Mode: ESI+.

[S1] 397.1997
147.0805;1000 C10H11O+
397.1995;594 C22H30NaO5+ (precursor)
173.0961;507 C12H13O+
95.0855;219 C7H11+
109.1012;164 C8H13+
81.0701;148 C6H9+
121.0648;141 C8H9O+
187.1121;122 C13H15O+
357.1474;102
159.0804;86 C11H11O+
123.1169;74 C9H15+
135.1168;72 C10H15+
69.0702;67 C5H9+
149.1328;66 C11H17+
99.0803;65 C6H11O+
161.0961;59 C11H13O+
379.3070;59
121.1011;55 C9H13+
171.0804;53 C12H11O+
93.0698;52 C7H9+
107.0853;48 C8H11+
85.0648;46 C5H9O+
237.2213;43
83.0856;42 C6H11+
163.1481;41 C12H19+
127.1117;40
67.0545;36
119.0853;35
Call: C22H30NaO5+; most likely C22H30O5 as [M+Na]+. No structure assigned. A better scan would help confirm this. (p = 0.81). Eluted at 4.4 min.

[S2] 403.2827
134.0712;1000
133.0649;981 C9H9O+
403.2865;906 C25H39O4+ (precursor)
125.0960;470 C8H13O+
206.1543;431
97.1011;397 C7H13+
107.0855;300 C8H11+
81.0700;292 C6H9+
109.1012;292 C8H13+
95.0854;265 C7H11+
189.1126;243 C9H17O4+
121.1014;219 C9H13+
55.0547;197 C4H7+
385.2704;191
67.0546;178 C5H7+
119.0852;178 C9H11+
69.0702;177 C5H9+
109.0649;177 C7H9O+
251.2003;154 C16H27O2+
93.0703;137 C7H9+
83.0858;99 C6H11+
188.1435;98
135.0740;95
384.2638;89
207.1574;88
149.1330;81 C11H17+
123.1169;80 C9H15+
91.0545;77 C7H7+
133.1011;75 C10H13+
57.0704;74 C4H9+
153.0903;73 C9H13O2+
105.0699;72 C8H9+
97.0648;70 C6H9O+
98.1045;68
131.0855;63 C10H11+
251.1273;59 C14H19O4+
Call: C25H39O4+; most likely C25H38O4 as [M+H]+. No structure assigned. Likely class: Steroids and steroid derivatives. A better scan would help confirm this. (p = 0.82). Eluted at 4.4 min.
Ranked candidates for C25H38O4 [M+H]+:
  COC(=O)CCC(C)C1CCC2C3CCC4CC(=O)CCC4(C)C3CC(=O)C12C 0.22
  COC(=O)CCC(C)C1CCC2C3CCC4CC5CCC4(C)C3(O5)C(=O)CC12C 0.04
  COC(=O)CCC(C)C1CCC2C3C(=O)CC4CCCCC4(C)C3C(=O)CC12C 0.03
  none of these 0.71

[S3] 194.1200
194.1173;1000 C11H16NO2+ (precursor)
135.0439;524 C8H7O2+ (C3H9N lost)
58.0655;152 C3H8N+
89.0597;96
95.0494;30 C6H7O+ (C5H9NO lost)
130.0463;27
167.0700;27
135.1167;27 C10H15+ (CHNO2 lost)
133.0860;22
69.0702;21
109.1012;20
107.0490;19
109.0648;19
95.0854;19
81.0700;18
175.1477;17
149.0592;16
93.0697;16
Call: C11H16NO2+; most likely C11H15NO2 as [M+H]+. No structure assigned. (p = 0.80). Eluted at 4.3 min.
Ranked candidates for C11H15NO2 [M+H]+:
  Butyl 4-aminobenzoate, CCCCOC(=O)c1ccc(N)cc1 0.20
  pentyl pyridine-4-carboxylate, CCCCCOC(=O)c1ccncc1 0.04
  none of these 0.76

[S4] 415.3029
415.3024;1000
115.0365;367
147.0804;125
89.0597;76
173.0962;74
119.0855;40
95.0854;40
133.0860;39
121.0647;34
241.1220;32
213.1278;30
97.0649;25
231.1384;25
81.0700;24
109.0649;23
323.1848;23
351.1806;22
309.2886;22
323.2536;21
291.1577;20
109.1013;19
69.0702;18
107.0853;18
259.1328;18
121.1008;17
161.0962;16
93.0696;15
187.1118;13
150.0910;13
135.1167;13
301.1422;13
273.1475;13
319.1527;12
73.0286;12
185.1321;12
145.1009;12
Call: Low-mass fragments fit 133.0860 C6H13O3+, 119.0855 C9H11+, 109.1013 C8H13+, 109.0649 C7H9O+, 97.0649 C6H9O+, 95.0854 C7H11+, 89.0597 C4H9O2+, 81.0700 C6H9+. Often a marker: 89.0597 (polyethylene glycol unit); isomers are possible. Formula: undetermined. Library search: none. Eluted at 4.4 min.

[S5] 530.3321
103.0389;1000 C4H7O3+
147.0652;195 C6H11O4+
223.0966;138 C12H15O4+
71.0858;115 C5H11+
85.1012;109 C6H13+
147.0802;97 C10H11O+
57.0703;57 C4H9+
121.0647;38
267.1223;38
419.1781;36
Call: Best ion formula, uncertain: C27H48NO9+. Another ion of the same compound would help confirm this. (p = 0.75). Eluted at 4.4 min.

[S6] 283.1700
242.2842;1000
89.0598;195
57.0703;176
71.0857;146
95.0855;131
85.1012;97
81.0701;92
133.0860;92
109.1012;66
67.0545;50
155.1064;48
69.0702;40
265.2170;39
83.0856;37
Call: Low-mass fragments fit 133.0860 C6H13O3+, 109.1012 C8H13+, 95.0855 C7H11+, 89.0598 C4H9O2+, 85.1012 C6H13+, 81.0701 C6H9+, 71.0857 C5H11+, 67.0545 C5H7+, 57.0703 C4H9+. Often a marker: 89.0598 (polyethylene glycol unit); isomers are possible. Formula: undetermined. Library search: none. Eluted at 4.4 min.

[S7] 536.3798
356.3161;1000 C21H42NO3+
268.2996;724 C18H38N+
374.3265;543 C21H44NO4+
106.0499;140 C3H8NO3+
118.0498;130 C4H8NO3+
357.3196;107
269.3026;65
83.0858;62 C6H11+
69.0702;59 C5H9+
97.1009;47 C7H13+
375.3298;41
57.0705;31
Call: Tentatively the lipid HexCer 21:0;O3 (C27H53NO9, [M+H]+). (p = 0.58). Eluted at 4.5 min.

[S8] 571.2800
486.1909;1000 C29H28NO6+ (C5H11N lost)
112.0756;686 C6H10NO+
86.0965;672 C5H12N+
192.1018;478 C11H14NO2+
201.0545;301 C12H9O3+
373.1070;287 C23H17O5+
401.1020;218 C24H17O6+
310.1430;214 C19H20NO3+
225.0546;212 C14H9O3+
338.1383;209 C20H20NO4+
336.1591;198 C21H22NO3+
69.0701;185 C5H9+
84.0808;166 C5H10N+
166.0863;158 C9H12NO2+
251.0699;149 C16H11O3+
135.0439;140 C8H7O2+
458.1959;129 C28H28NO5+
140.1069;114 C8H14NO+
345.1120;109 C22H17O4+
487.1946;107
255.0650;87 C15H11O4+
166.1226;86 C10H16NO+
229.0495;83 C13H9O4+
173.0597;78 C11H9O2+
149.0233;63 C8H5O3+
223.0754;59 C15H11O2+
319.0963;55 C20H15O4+
168.1019;52 C9H14NO2+
315.0996;45
175.0388;40
161.0594;40
105.0335;37
355.0960;36
279.0650;34
282.0516;31
185.0594;30
Call: Tentatively O=C(C=CC1C(C(=O)N2CCCCC2)C(C=Cc2ccc3c(c2)OCO3)C1c1ccc2c(c1)OCO2)N1CCCCC1 or a related isomer (C34H38N2O6, [M+H]+). Likely class: Benzodioxoles. (p = 0.52). Eluted at 4.5 min.
Ranked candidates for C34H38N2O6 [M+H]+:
  O=C(C1C=CC(c2ccc3c(c2)OCO3)C(C=Cc2ccc3c(c2)OCO3)C1C(=O)N1CCCCC1)N1CCCCC1 0.14
  O=C(C1C=CC(c2ccc3c(c2)OCO3)C(C(=O)N2CCCCC2)C1C=Cc1ccc2c(c1)OCO2)N1CCCCC1 0.05
  O=C(C=CC1C(C(=O)N2CCCCC2)C(C=Cc2ccc3c(c2)OCO3)C1c1ccc2c(c1)OCO2)N1CCCCC1 0.03
  O=C(C=CC1C(C(=O)N2CCCCC2)C=CC(c2ccc3c(c2)OCO3)C1c1ccc2c(c1)OCO2)N1CCCCC1 0.03
  none of these 0.75

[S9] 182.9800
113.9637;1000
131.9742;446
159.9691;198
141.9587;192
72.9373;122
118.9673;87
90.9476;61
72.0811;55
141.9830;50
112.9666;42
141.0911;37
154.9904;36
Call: Likely inorganic or metal-containing ion. (p = 0.80). Eluted at 4.4 min.

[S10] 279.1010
223.0754;1000 C15H11O2+ (C3H4O lost)
251.0701;606 C16H11O3+ (C2H4 lost)
167.0855;458 C13H11+
195.0804;450 C14H11O+ (C4H4O2 lost)
95.0854;203
81.0700;188 C6H9+
233.0594;184 C16H9O2+ (C2H6O lost)
109.1012;98
67.0545;97 C5H7+
149.0230;97 C8H5O3+
179.0851;88 C14H11+
178.0775;72
123.1165;72
224.0789;63
93.0700;61 C7H9+
177.0711;52
107.0855;51
252.0739;48
121.1014;47
205.0652;46 C15H9O+ (C3H6O2 lost)
69.0702;46
57.0704;43
135.1169;39
196.0837;35
135.0803;34
165.0701;34
136.0520;34
261.2221;33
168.0901;31
Call: C18H15O3+; most likely C18H14O3 as [M+H]+. No structure assigned. (p = 0.83). Eluted at 4.4 min.
Ranked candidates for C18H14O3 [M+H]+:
  2-ethoxy-3-phenylnaphthalene-1,4-dione, CCOC1=C(c2ccccc2)C(=O)c2ccccc2C1=O 0.35
  2-ethoxy-6-phenylnaphthalene-1,4-dione, CCOC1=CC(=O)c2cc(-c3ccccc3)ccc2C1=O 0.05
  none of these 0.60

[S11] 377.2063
377.2096;1000 C20H34KO4+ (precursor)
81.0700;340 C6H9+
95.0854;285 C7H11+
277.1171;274
109.1011;159 C8H13+
69.0702;156 C5H9+
123.1165;131 C9H15+
121.1008;121 C9H13+
105.0699;118 C8H9+
119.0851;115 C9H11+
57.0702;99 C4H9+
107.0857;96 C8H11+
93.0699;96 C7H9+
135.1172;93 C10H15+
129.0702;90 C10H9+
291.1577;89
141.0892;84
97.1010;81 C7H13+
99.0807;80 C6H11O+
311.3421;79
83.0859;77 C6H11+
359.2592;70
71.0856;69 C5H11+
184.9312;68
145.1006;66 C11H13+
145.8897;58
59.0608;57
62.9146;52
Call: Best ion formula, uncertain: C20H34KO4+. Another ion of the same compound would help confirm this. (p = 0.55). Eluted at 4.5 min.

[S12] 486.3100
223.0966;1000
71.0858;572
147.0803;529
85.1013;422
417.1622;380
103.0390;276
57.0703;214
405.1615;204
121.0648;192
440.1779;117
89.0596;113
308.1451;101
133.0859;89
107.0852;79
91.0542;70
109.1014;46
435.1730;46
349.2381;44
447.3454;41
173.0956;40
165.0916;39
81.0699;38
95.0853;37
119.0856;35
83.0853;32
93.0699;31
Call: Low-mass fragments fit 133.0859 C6H13O3+, 121.0648 C8H9O+, 107.0852 C8H11+, 103.0390 C4H7O3+, 91.0542 C7H7+, 89.0596 C4H9O2+, 85.1013 C6H13+, 71.0858 C5H11+, 57.0703 C4H9+. Candidate ion formulas, none certain: C22H50NO6P2+ (75% of fragment height). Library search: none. Eluted at 4.4 min.

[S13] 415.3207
115.0366;1000
89.0597;420
119.0855;248 C9H11+
133.0858;203
147.0803;155 C10H11O+
133.0648;117 C9H9O+
81.0700;102 C6H9+
397.3102;97 C27H41O2+ (H2O lost)
173.0958;93 C12H13O+
95.0854;88 C7H11+
109.1010;81 C8H13+
120.0809;80
121.0647;78 C8H9O+
304.1142;77
69.0701;72 C5H9+
97.0647;71 C6H9O+
135.1165;67 C10H15+
60.0448;66
109.0645;63 C7H9O+
357.1462;60
123.1166;56 C9H15+
73.0286;53 C3H5O2+
323.2549;52
121.1011;52 C9H13+
397.1699;47
278.1343;47
107.0853;45 C8H11+
83.0855;44 C6H11+
Call: C27H43O3+; most likely C27H42O3 as [M+H]+. No structure assigned. Likely class: Steroids and steroid derivatives. (p = 0.84). Eluted at 4.4 min.

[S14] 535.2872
535.2876;1000 C27H44NaO9+ (precursor)
477.2818;139 C25H42NaO7+ (C2H2O2 lost)
59.0496;55 C3H7O+
317.1363;43 C16H22NaO5+
331.1506;39 C17H24NaO5+
478.2868;20
101.0710;12
449.1799;12 C21H30NaO9+ (C6H14 lost)
303.1191;11 C15H20NaO5+
81.0700;10 C6H9+
131.0700;10 C6H11O3+
95.0856;9 C7H11+
345.1664;8 C18H26NaO5+
119.0858;8 C9H11+
375.1786;8 C19H28NaO6+
215.7960;8
359.1804;8
109.1012;7 C8H13+
361.1608;7 C18H26NaO6+
69.0703;7 C5H9+
103.0389;7 C4H7O3+
347.1498;6
70.0692;6
419.2769;6 C23H40NaO5+
107.0852;6 C8H11+
109.0653;6 C7H9O+
137.0952;5
99.0438;5
71.0994;5
341.3441;5
67.0692;5
Call: Best ion formula, uncertain: C27H44NaO9+. (p = 0.82). Eluted at 4.4 min.

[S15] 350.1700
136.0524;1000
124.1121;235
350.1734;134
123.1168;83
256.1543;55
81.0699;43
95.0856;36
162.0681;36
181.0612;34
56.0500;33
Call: Low-mass fragments fit 124.1121 C8H14N+, 123.1168 C9H15+. Candidate ion formulas, none certain: C17H24N3O5+ (100% of fragment height). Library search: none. Eluted at 4.4 min.

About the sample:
Source given for the study: environmental samples
MS platform: Q Exactive
Preparation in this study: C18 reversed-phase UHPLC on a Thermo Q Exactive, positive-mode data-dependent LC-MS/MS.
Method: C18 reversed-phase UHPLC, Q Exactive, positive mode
Dataset: EMP 500 Metabolomics
Tags: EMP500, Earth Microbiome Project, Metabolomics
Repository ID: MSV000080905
